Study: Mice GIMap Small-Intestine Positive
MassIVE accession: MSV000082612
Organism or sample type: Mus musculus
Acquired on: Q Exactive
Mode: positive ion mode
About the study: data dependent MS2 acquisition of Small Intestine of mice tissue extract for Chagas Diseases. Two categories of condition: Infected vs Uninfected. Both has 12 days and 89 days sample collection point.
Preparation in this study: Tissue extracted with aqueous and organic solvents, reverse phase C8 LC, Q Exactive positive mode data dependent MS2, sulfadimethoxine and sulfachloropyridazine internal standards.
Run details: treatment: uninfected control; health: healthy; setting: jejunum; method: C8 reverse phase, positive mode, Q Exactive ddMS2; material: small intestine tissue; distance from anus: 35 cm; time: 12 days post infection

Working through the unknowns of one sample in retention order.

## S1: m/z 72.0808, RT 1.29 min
53.0389:4 55.0181:2 55.0545:90[C4H7+] 56.0498:4[C3H6N+] 57.0576:24 72.0808:100[C4H10N+ precursor]
ID: Ion formula C4H10N+; adduct and structure open. May be an in-source fragment.

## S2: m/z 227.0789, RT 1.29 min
69.0699:9[C5H9+] 70.0652:36[C4H8N+] 84.0443:15[C4H6NO+] 84.0808:16[C5H10N+] 86.0964:22[C5H12N+] 96.0056:15 110.0713:9 114.0661:31 116.0705:8 142.9821:7 182.0578:14[C7H13KNO2+] 209.0920:7 210.0523:23[C8H13KNO3+] 227.0795:100[C8H16KN2O3+ precursor]
ID: C8H16KN2O3+; most likely C8H16N2O3 as [M+K]+. No structure assigned. Likely class: Carboxylic acids and derivatives. Another ion of the same compound would help confirm this.

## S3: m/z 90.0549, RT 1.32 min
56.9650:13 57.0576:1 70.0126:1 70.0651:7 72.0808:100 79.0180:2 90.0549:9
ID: Ion formula C3H8NO2+; adduct and structure open. Some main peaks are unassigned, so the spectrum may be mixed.
